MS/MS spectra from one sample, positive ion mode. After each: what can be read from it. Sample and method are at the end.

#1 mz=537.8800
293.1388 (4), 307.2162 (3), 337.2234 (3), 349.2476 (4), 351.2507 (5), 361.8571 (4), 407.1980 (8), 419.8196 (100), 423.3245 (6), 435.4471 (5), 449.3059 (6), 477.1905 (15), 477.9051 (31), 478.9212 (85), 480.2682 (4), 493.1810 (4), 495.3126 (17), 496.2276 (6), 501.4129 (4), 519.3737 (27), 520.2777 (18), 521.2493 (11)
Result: Likely inorganic or metal-containing ion. A better scan would help confirm this. Observed at 864 s.

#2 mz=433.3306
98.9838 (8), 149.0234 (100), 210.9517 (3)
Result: C27H45O4+; most likely C27H44O4 as [M+H]+. No structure assigned. Likely class: Benzene and substituted derivatives. Observed at 865 s.
Structure candidates for C27H44O4 [M+H]+, most likely first: 2-O-decyl 1-O-nonyl benzene-1,2-dicarboxylate, CCCCCCCCCCOC(=O)c1ccccc1C(=O)OCCCCCCCCC: 0.10; other: 0.90
Peaks: 149.0234 C8H5O3+

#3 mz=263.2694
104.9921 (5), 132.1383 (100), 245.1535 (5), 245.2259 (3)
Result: Tentative composition C14H35N2O2+. Observed at 866 s.
Peaks: 132.1383 C7H18NO+

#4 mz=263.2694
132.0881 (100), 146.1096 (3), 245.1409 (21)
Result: Tentative composition C14H35N2O2+. A better scan would help confirm this. Observed at 867 s.

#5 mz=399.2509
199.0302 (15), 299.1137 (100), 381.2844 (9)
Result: The ion is C18H40O7P+. A better scan would help confirm this. Some main peaks are unassigned, so the spectrum may be mixed. Observed at 868 s.

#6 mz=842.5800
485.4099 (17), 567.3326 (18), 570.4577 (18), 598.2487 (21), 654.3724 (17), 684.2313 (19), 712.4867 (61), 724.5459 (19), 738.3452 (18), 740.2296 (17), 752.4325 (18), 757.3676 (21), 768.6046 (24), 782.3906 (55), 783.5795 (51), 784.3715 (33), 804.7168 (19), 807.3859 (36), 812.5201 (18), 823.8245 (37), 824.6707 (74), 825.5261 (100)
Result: Tentative composition C50H76N5O6+. This ion alone may not settle the call. Observed at 871 s.

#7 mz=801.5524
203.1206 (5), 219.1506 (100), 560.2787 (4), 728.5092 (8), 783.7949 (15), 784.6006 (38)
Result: Tentative composition C48H73N4O6+. A better scan would help confirm this. Observed at 878 s.

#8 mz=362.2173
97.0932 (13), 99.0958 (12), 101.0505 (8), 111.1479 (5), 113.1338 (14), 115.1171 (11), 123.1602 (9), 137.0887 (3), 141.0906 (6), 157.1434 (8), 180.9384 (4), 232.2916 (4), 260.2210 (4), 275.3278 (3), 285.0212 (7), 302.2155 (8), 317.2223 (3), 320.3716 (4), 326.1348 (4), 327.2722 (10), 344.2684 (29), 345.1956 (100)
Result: The ion is C17H32NO7+. A better scan would help confirm this. Observed at 880 s.

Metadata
Instrument: LTQ Velos ETD
Run type: pooled QC
Method: LC-MS/MS lipidomics positive mode
Data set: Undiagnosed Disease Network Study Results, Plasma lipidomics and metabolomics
